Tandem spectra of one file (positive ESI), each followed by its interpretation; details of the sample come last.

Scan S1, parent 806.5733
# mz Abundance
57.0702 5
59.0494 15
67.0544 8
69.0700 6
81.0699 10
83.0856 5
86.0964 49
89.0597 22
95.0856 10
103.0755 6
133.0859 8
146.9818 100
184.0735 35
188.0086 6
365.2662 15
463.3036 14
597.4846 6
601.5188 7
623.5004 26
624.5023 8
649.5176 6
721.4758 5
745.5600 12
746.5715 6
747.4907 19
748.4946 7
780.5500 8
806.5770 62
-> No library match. No formula scored well. Fragments with one fitting formula: 89.0597 C4H9O2+, 86.0964 C5H12N+, 59.0494 C3H7O+. Retention time: 676 s.

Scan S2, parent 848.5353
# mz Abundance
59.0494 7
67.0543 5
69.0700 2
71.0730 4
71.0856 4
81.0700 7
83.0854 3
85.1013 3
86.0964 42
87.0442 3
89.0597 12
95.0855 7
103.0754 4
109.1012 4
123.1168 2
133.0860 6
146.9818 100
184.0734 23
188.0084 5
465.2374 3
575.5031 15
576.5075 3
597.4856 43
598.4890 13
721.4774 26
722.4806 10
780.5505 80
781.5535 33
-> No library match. No formula scored well. Fragments with one fitting formula: 95.0855 C7H11+, 89.0597 C4H9O2+, 86.0964 C5H12N+. Retention time: 679 s.

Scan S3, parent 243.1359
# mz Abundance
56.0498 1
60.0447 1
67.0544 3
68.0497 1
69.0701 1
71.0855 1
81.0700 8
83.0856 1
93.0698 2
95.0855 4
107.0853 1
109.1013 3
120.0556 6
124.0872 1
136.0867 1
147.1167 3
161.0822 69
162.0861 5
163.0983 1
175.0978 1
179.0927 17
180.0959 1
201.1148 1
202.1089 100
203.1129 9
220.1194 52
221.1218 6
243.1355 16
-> Ion formula probably C12H15N6+. Another ion of the same compound would help confirm this. Estimated probability 0.88. Retention time: 712 s.

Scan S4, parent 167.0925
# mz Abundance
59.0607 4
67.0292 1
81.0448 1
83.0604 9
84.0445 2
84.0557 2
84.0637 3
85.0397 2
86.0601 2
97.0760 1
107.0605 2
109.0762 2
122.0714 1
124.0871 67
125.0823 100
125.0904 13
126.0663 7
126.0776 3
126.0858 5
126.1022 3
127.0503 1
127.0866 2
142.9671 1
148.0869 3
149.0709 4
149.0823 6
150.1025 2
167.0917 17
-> Main product ions: 125.0823 C5H9N4+, 124.0871 C6H10N3+. Likely formula C7H10N4O ([M+H]+, ion C7H11N4O+). Estimated probability 0.87. Retention time: 721 s.
Candidates for C7H10N4O [M+H]+, with the chance of each: N-(2-amino-6-methylpyrimidin-4-yl)acetamide, CC(=O)Nc1cc(C)nc(N)n1: 6%; CC(=O)Nc1nnc(C)c(C)n1 (in silico): 5%; none of these: 89%

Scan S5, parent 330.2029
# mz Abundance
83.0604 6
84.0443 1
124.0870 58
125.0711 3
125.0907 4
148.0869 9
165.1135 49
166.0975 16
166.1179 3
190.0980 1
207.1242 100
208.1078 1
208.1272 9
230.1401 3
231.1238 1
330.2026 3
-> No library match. No formula scored well. Fragments with one fitting formula: 166.0975 C8H12N3O+, 165.1135 C8H13N4+, 124.0870 C6H10N3+. Retention time: 723 s.

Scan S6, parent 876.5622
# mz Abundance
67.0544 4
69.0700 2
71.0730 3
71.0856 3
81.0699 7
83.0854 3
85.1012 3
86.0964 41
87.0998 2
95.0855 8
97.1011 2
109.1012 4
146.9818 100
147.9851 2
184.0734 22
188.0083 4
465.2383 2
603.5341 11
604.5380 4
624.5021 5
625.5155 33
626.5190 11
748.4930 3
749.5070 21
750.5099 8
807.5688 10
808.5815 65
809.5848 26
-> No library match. No formula scored well. Fragments with one fitting formula: 95.0855 C7H11+, 86.0964 C5H12N+, 81.0699 C6H9+. Retention time: 724 s.

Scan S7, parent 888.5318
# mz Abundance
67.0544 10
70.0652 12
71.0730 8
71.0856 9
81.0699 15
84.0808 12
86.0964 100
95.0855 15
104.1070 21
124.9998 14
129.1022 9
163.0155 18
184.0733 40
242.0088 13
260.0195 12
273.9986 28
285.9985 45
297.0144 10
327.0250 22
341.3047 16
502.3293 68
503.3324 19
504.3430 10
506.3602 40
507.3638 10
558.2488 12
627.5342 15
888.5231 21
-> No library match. No formula scored well. Fragments with one fitting formula: 104.1070 C5H14NO+, 95.0855 C7H11+, 86.0964 C5H12N+. Retention time: 728 s.

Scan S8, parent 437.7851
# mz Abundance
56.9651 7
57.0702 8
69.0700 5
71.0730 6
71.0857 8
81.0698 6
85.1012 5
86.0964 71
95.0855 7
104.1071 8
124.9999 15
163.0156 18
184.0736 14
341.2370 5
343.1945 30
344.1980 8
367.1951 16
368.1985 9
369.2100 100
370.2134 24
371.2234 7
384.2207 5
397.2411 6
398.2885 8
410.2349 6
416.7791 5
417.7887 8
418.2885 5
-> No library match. No formula scored well. Fragments with one fitting formula: 104.1071 C5H14NO+, 86.0964 C5H12N+, 71.0857 C5H11+. Retention time: 733 s.

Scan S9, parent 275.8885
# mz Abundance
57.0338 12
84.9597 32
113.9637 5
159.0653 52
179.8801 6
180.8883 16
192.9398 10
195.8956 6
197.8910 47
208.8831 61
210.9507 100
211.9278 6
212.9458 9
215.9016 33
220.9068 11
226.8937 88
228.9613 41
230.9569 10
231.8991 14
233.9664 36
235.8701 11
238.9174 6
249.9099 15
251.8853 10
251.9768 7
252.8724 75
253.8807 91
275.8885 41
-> Likely inorganic or metal-containing ion. Estimated probability 0.80. Retention time: 742 s.

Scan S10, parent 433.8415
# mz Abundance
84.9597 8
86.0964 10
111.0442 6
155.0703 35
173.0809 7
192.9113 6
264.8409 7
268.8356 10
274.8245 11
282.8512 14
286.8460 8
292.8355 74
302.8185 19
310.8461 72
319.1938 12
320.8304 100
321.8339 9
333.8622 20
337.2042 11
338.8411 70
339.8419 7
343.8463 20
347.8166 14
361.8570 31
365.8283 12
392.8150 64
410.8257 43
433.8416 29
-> Likely inorganic or metal-containing ion. Estimated probability 0.80. Retention time: 743 s.

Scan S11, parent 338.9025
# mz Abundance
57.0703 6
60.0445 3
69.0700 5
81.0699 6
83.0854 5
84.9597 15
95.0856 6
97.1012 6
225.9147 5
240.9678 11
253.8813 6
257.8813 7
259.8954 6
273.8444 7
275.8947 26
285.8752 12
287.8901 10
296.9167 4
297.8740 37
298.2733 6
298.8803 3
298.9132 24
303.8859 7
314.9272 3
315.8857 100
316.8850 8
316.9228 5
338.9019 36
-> Likely inorganic or metal-containing ion. Estimated probability 0.80. Retention time: 745 s.

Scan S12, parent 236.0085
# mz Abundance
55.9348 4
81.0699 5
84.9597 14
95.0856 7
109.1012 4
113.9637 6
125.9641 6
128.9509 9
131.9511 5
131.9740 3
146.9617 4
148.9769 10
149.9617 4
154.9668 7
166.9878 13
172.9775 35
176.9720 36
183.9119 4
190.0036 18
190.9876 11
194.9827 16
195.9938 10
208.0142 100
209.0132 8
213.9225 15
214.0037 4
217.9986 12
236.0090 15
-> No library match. No formula scored well. Losses from the precursor: H2O to 217.9986, CO to 208.0142, CH3NO to 190.9876, CH2O2 to 190.0036. Retention time: 745 s.

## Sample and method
Mass spectrometer: Q Exactive
Preparation in this study: Polar C18 column, positive polarity, Q Exactive Plus, data-dependent MS2.
Study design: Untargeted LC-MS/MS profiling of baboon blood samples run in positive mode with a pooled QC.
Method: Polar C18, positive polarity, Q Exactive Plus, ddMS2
Run type: pooled QC
Title: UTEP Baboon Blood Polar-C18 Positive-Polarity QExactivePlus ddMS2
